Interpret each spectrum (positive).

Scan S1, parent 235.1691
235.1691 999 precursor
57.0705 410 C4H9+
179.1064 264 C11H15O2+ (loss of C4H8)
222.4940 77
182.5762 58
203.6599 54
93.2467 45
121.3703 43
196.4370 41
50.4470 37
Likely 3,5-Ditert-butyl-4-hydroxybenzaldehyde, CC(C)(C)c1cc(C=O)cc(C(C)(C)C)c1O (C15H22O2, [M+H]+). (p = 0.75). RT = 3.5 min.
Ranked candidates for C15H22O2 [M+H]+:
  3,5-Ditert-butyl-4-hydroxybenzaldehyde, CC(C)(C)c1cc(C=O)cc(C(C)(C)C)c1O, p=75%
  3,5-Di-tert-butylsalicylaldehyde, CC(C)(C)c1cc(C=O)c(O)c(C(C)(C)C)c1, p=6%
  other, p=19%

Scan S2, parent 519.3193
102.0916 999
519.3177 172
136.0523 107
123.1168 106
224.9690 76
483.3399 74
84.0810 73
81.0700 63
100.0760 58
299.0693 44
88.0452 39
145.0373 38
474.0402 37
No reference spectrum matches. Tentative formulas, best first: C25H48N2O7P+, score 0.32. By mass alone: 123.1168 C9H15+, 102.0916 C5H12NO+, 100.0760 C5H10NO+, 84.0810 C5H10N+, 81.0700 C6H9+. RT = 3.6 min

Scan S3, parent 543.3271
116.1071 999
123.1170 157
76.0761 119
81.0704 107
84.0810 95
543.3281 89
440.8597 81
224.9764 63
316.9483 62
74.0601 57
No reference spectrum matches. Tentative formulas, best first: C27H47N2O9+, score 0.62. Assuming C27H47N2O9+: fragment formulas: 123.1170 C9H15+, 116.1071 C6H14NO+, 84.0810 C5H10N+, 81.0704 C6H9+, 76.0761 C3H10NO+, 74.0601 C3H8NO+. RT = 3.6 min

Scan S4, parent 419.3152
71.0860 999 C5H11+
149.0231 890 C8H5O3+
57.0705 573 C4H9+
85.1016 520 C6H13+
222.8021 72
165.1987 62
200.9777 61
385.0909 56
391.9996 50
208.7799 47
Likely formula C26H42O4 ([M+H]+, ion C26H43O4+). Likely class: Benzene and substituted derivatives. (p = 0.97). RT = 3.6 min.
Ranked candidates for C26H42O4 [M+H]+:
  Diisononyl phthalate, CC(C)CCCCCCOC(=O)c1ccccc1C(=O)OCCCCCCC(C)C, p=30%
  Bis(3,5,5-trimethylhexyl) phthalate, CC(CCOC(=O)c1ccccc1C(=O)OCCC(C)CC(C)(C)C)CC(C)(C)C, p=5%
  bis(2,4-dimethylheptyl) benzene-1,2-dicarboxylate, CCCC(C)CC(C)COC(=O)c1ccccc1C(=O)OCC(C)CC(C)CCC, p=3%
  other, p=62%

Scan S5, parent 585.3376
216.1229 999 C10H18NO4+
123.1169 678 C9H15+
202.1071 591 C9H16NO4+
371.2170 579 C18H31N2O6+
81.0704 410 C6H9+
159.0649 339 C7H11O4+
324.2162 338
115.0390 190 C5H7O3+
102.0916 149 C5H12NO+
585.3359 140 precursor
145.0496 140 C6H9O4+
84.0812 128 C5H10N+
99.0442 91 C5H7O2+
56.0501 76 C3H6N+
223.0140 68
84.0448 68 C4H6NO+
57.0704 64 C4H9+
67.0548 61 C5H7+
331.1849 51
176.0912 48 C7H14NO4+
95.0859 47 C7H11+
228.1227 47 C11H18NO4+
242.1377 45
397.2326 42 C20H33N2O6+
86.0603 38
55.0549 37
79.0544 36
368.1732 34
Ion formula probably C29H49N2O10+. (p = 0.58). RT = 3.7 min

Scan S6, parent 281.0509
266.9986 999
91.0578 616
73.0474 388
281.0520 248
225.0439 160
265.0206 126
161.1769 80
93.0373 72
Reads as siloxane background ion. (p = 0.95). RT = 3.9 min

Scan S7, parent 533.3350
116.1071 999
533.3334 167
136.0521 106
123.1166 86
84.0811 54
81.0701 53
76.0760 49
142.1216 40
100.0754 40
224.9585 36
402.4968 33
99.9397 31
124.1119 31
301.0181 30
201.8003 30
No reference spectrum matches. Tentative formulas, best first: C26H50N2O7P+, score 0.23. By mass alone: 123.1166 C9H15+, 116.1071 C6H14NO+, 84.0811 C5H10N+, 81.0701 C6H9+. RT = 3.9 min

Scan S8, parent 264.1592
120.0809 999 C8H10N+
166.0862 414 C9H12NO2+ (loss of C6H10O)
71.0862 101 C5H11+
99.0807 56 C6H11O+
149.0596 25
131.0490 20
Tentatively 2-(4-methylpentanoylamino)-3-phenylpropanoic acid, CC(C)CCC(=O)NC(Cc1ccccc1)C(=O)O or a related isomer (C15H21NO3, [M+H]+). Likely class: Carboxylic acids and derivatives. (p = 0.51). RT = 3.9 min.
Ranked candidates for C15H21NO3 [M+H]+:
  Phe-C6:0, CCCCCC(=O)NC(Cc1ccccc1)C(=O)O, p=10%
  2-(4-methylpentanoylamino)-3-phenylpropanoic acid, CC(C)CCC(=O)NC(Cc1ccccc1)C(=O)O, p=7%
  other, p=83%

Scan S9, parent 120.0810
120.0809 999 precursor
92.0579 609
103.0546 502 C8H7+ (loss of NH3)
91.0544 205 C7H7+ (loss of CH3N)
93.0699 111 C7H9+ (loss of HCN)
114.9710 82
78.9308 53
57.0492 49
Ion formula probably C8H10N+. This scan alone may not settle the call. (p = 0.89). RT = 3.9 min

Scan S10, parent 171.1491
89.0714 999 C3H9N2O+ (loss of C6H10)
72.0449 922 C3H6NO+ (loss of C6H13N)
171.1490 854 precursor
83.0860 268 C6H11+ (loss of C3H8N2O)
69.0704 124 C5H9+
55.0549 107 C4H7+
135.1168 47
142.1462 43
107.0856 32
97.0649 29
95.0859 27
148.9766 27
93.0700 24
81.0700 23
153.1272 21
Likely formula C9H18N2O ([M+H]+, ion C9H19N2O+). (p = 0.89). RT = 3.9 min.
Ranked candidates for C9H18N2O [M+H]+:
  3-Cyclohexyl-1,1-dimethylurea, CN(C)C(=O)NC1CCCCC1, p=28%
  other, p=72%

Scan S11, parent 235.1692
235.1691 999 precursor
57.0705 363 C4H9+
179.1063 335 C11H15O2+ (loss of C4H8)
223.7865 77
[M+H]+ of C15H22O2; best candidate, uncertain: 3,5-Ditert-butyl-4-hydroxybenzaldehyde, CC(C)(C)c1cc(C=O)cc(C(C)(C)C)c1O. (p = 0.51). RT = 3.9 min.
Ranked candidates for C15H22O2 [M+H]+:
  3,5-Ditert-butyl-4-hydroxybenzaldehyde, CC(C)(C)c1cc(C=O)cc(C(C)(C)C)c1O, p=51%
  3,5-Di-tert-butylsalicylaldehyde, CC(C)(C)c1cc(C=O)c(O)c(C(C)(C)C)c1, p=11%
  other, p=38%

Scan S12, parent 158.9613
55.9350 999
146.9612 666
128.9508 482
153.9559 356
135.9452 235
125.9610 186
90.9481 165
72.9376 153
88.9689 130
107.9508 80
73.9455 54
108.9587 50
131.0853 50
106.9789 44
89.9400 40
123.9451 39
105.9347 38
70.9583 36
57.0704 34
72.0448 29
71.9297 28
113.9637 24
Reads as inorganic or metal-containing ion. (p = 0.80). RT = 3.9 min

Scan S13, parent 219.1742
219.1740 999 precursor
203.1429 212 C14H19O+ (loss of CH4)
95.0497 158 C6H7O+
141.0005 127
119.0857 64 C9H11+
53.0393 58 C4H5+
105.0446 44
56.9173 35
82.9448 35
57.0702 35 C4H9+
177.1274 34 C12H17O+ (loss of C3H6)
159.1156 33
121.1013 32 C9H13+ (loss of C6H10O)
70.9243 29
Likely formula C15H22O ([M+H]+, ion C15H23O+). (p = 0.85). RT = 4.1 min

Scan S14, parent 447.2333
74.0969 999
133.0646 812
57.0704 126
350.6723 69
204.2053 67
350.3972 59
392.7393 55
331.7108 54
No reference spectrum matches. Tentative formulas, best first: C20H35N2O9+, score 0.22. By mass alone: 133.0646 C9H9O+, 74.0969 C4H12N+. RT = 4.1 min

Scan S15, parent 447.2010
133.0647 999 C9H9O+
74.0969 482
219.0859 157 C9H15O6+
57.0705 55 C4H9+
81.0339 38
105.0703 37
123.0803 37
Ion formula probably C24H31O8+. (p = 0.52). RT = 4.1 min

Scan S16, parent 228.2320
228.2318 999 precursor
69.0704 274 C5H9+
55.0549 187 C4H7+
84.0812 185 C5H10N+
83.0859 160 C6H11+
70.0656 150 C4H8N+
57.0704 101 C4H9+
97.1013 90 C7H13+
95.0857 47 C7H11+
81.0704 47 C6H9+
210.2213 47 C14H28N+ (loss of H2O)
98.0966 46 C6H12N+
67.0548 44 C5H7+
71.0859 43 C5H11+
56.0500 28 C3H6N+
109.1015 23 C8H13+
85.1012 19 C6H13+
111.1168 14 C8H15+
116.1068 14 C6H14NO+
93.8609 9
Likely formula C14H29NO ([M+H]+, ion C14H30NO+). (p = 0.87). RT = 4.3 min

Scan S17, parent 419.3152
71.0860 999 C5H11+
149.0231 877 C8H5O3+
57.0705 445 C4H9+
85.1016 416 C6H13+
303.3414 59
134.1684 54
335.7370 51
83.8691 50
61.9102 49
260.0377 47
Likely formula C26H42O4 ([M+H]+, ion C26H43O4+). Likely class: Benzene and substituted derivatives. (p = 0.97). RT = 4.3 min.
Ranked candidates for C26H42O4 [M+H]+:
  Diisononyl phthalate, CC(C)CCCCCCOC(=O)c1ccccc1C(=O)OCCCCCCC(C)C, p=30%
  Bis(3,5,5-trimethylhexyl) phthalate, CC(CCOC(=O)c1ccccc1C(=O)OCCC(C)CC(C)(C)C)CC(C)(C)C, p=5%
  bis(2,4-dimethylheptyl) benzene-1,2-dicarboxylate, CCCC(C)CC(C)COC(=O)c1ccccc1C(=O)OCC(C)CC(C)CCC, p=3%
  other, p=62%

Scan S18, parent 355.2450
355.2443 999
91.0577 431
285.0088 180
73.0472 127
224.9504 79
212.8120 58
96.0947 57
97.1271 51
Reads as siloxane background ion. (p = 0.95). RT = 4.4 min

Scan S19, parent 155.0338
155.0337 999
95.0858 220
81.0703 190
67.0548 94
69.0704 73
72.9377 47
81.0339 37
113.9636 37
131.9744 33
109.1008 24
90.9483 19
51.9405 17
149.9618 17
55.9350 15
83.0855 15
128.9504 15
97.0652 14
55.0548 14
Ion formula probably C7H7O4+. RT = 4.5 min

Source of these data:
The study covers: Pseudomonas fluorescens CHA0, Pseudomonas donghuensis, Pseudomonas chlororaphis
Instrument: Q Exactive HF
Preparation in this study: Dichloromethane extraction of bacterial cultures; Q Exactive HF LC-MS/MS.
Extract: dichloromethane
Dataset: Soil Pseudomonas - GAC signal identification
